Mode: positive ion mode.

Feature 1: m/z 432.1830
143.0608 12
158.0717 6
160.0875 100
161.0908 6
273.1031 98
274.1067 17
Formula candidates: C19H26N7O3S+ 0.19. Small ions: 160.0875 C9H10N3+, 158.0717 C9H8N3+, 143.0608 C9H7N2+. Retention time: 505 s.

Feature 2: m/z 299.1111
58.0663 18
92.0424 2
130.0658 27
140.1443 7
170.0719 63
171.0749 5
211.0588 13 C8H12NaO5+ (C4H8O2 lost)
225.0743 7 C9H14NaO5+ (C3H6O2 lost)
271.0800 10 C10H16NaO7+ (C2H4 lost)
297.1147 11
299.1110 100 C12H20NaO7+ precursor
Likely Triethyl citrate, CCOC(=O)CC(O)(CC(=O)OCC)C(=O)OCC (C12H20O7, [M+Na]+). A better scan would help confirm this. Retention time: 506 s.
Ranked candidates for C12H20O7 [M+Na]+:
89% Triethyl citrate, CCOC(=O)CC(O)(CC(=O)OCC)C(=O)OCC
11% none of these

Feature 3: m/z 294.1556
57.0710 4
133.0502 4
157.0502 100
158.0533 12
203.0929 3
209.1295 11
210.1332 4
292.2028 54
Likely Triethyl citrate, CCOC(=O)CC(O)(CC(=O)OCC)C(=O)OCC (C12H20O7, [M+NH4]+). Retention time: 506 s.
Ranked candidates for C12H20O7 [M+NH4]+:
85% Triethyl citrate, CCOC(=O)CC(O)(CC(=O)OCC)C(=O)OCC
15% none of these

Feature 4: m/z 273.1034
245.1082 1 C17H13N2+ (CO lost)
255.0925 1 C18H11N2+ (H2O lost)
258.0797 1 C17H10N2O+•
273.1030 100 C18H13N2O+ precursor
C18H13N2O+; most likely C18H12N2O as [M+H]+. No structure assigned. Retention time: 516 s.
Ranked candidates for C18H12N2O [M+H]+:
24% 5,7-dihydroindolo[2,3-b]carbazol-6-ol, Oc1c2[nH]c3ccccc3c2cc2c1[nH]c1ccccc12
22% 11,12-dihydroindolo[2,3-a]carbazol-5-ol, Oc1cc2c3ccccc3[nH]c2c2[nH]c3ccccc3c12
14% O=C1C2=C3Nc4ccccc4C3C=CN2c2ccccc21
5% 3-(quinolin-8-ylmethylidene)-1H-indol-2-one, O=C1Nc2ccccc2C1=Cc1cccc2cccnc12
35% none of these

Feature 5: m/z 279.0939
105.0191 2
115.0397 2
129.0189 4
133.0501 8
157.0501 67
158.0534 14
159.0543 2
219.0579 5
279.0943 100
Best ion formula, uncertain: C18H16OP+. Retention time: 518 s.

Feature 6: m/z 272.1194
128.0502 1 C9H6N+
245.1082 1 C17H13N2+ (HCN lost)
270.2796 1
272.1191 100 C18H14N3+ precursor
Best ion formula, uncertain: C18H14N3+. Retention time: 518 s.

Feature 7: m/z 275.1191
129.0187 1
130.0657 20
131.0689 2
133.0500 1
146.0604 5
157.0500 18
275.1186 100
Small ions: 130.0657 C9H8N+. Retention time: 528 s.

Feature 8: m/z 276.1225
105.0190 3
129.0188 5 C5H5O4+
130.0658 64 C9H8N+
131.0690 8
133.0500 9 C5H9O4+
146.0605 18 C9H8NO+
157.0501 100
158.0533 4
276.1222 86 C13H19NNaO4+ precursor
Best ion formula, uncertain: C13H19NNaO4+. Retention time: 528 s.

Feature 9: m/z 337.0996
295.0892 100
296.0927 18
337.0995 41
Formula candidates: C20H18O3P+ 0.15; C19H14FN2O3+ 0.11. Mass differences fit C2H2O to 295.0892. Retention time: 535 s.

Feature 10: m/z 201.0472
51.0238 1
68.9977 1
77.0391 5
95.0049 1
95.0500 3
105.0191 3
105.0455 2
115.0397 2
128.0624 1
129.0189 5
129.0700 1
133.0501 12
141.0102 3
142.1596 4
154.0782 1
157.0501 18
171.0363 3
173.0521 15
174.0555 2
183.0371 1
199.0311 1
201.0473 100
Best ion formula, uncertain: C12H10OP+. A better scan would help confirm this. Retention time: 539 s.

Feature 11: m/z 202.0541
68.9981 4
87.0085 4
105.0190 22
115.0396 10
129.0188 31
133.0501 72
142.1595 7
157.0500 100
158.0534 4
Small ions: 115.0396 C5H7O3+. Retention time: 544 s.

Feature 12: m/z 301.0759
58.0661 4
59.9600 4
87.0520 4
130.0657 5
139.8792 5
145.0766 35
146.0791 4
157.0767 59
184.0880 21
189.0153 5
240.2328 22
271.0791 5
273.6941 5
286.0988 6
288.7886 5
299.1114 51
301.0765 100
Best ion formula, uncertain: C18H15NaOP+. This ion alone may not settle the call. Retention time: 549 s.

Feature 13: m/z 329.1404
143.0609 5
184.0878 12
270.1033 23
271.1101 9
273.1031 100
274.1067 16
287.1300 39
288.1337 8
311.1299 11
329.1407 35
Formula candidates: C12H21N6O3S+ 0.73; C17H23ClN2NaO+ 0.11; C20H17N4O+ 0.10. The first would be C12H20N6O3S as [M+H]+. If C12H21N6O3S+: peaks explained: 311.1299 C12H19N6O2S+, 287.1300 C10H19N6O2S+, 273.1031 C10H17N4O3S+, 270.1033 C10H16N5O2S+, 143.0609 C9H7N2+. Mass differences fit H2O to 311.1299, C2H2O to 287.1300. Retention time: 550 s.

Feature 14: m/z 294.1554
57.0710 100 C4H9+
92.0429 5
137.0603 11 C8H9O2+
149.0968 9 C10H13O+
157.0501 85
158.0531 5
171.1379 4
175.1125 4
179.1074 5 C11H15O2+
193.1233 20
221.1181 18
229.1595 11
239.1281 10
275.1643 3
277.1808 30
[M+NH4]+ of C12H20O7; best candidate, uncertain: Triethyl citrate, CCOC(=O)CC(O)(CC(=O)OCC)C(=O)OCC. Retention time: 558 s.
Ranked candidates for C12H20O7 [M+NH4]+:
64% Triethyl citrate, CCOC(=O)CC(O)(CC(=O)OCC)C(=O)OCC
36% none of these

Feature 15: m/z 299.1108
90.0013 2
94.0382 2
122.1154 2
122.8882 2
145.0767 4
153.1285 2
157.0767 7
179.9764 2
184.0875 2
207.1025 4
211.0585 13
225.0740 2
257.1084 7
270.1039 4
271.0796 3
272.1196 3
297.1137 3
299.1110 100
Ion formula C12H20NaO7+; adduct and structure open. A better scan would help confirm this. Retention time: 561 s.

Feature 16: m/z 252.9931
111.0145 25 C5H5NS+•
141.9786 100 C5H4NS2+
142.9865 7
143.9743 6
252.9931 16 C10H9N2S3+ precursor
[M+H]+ of C10H8N2S3; best candidate, uncertain: 2-(pyridin-2-yltrisulfanyl)pyridine, c1ccc(SSSc2ccccn2)nc1. Retention time: 567 s.
Ranked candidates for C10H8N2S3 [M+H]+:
52% 2-(pyridin-2-yltrisulfanyl)pyridine, c1ccc(SSSc2ccccn2)nc1
4% 3-(pyridin-3-yltrisulfanyl)pyridine, c1cncc(SSSc2cccnc2)c1
3% 4-(pyridin-4-yltrisulfanyl)pyridine, c1cc(SSSc2ccncc2)ccn1
41% none of these

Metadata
Sample origin: Homo sapiens
Mass spectrometer: Q Exactive
Run details: material: cultured cells
Title: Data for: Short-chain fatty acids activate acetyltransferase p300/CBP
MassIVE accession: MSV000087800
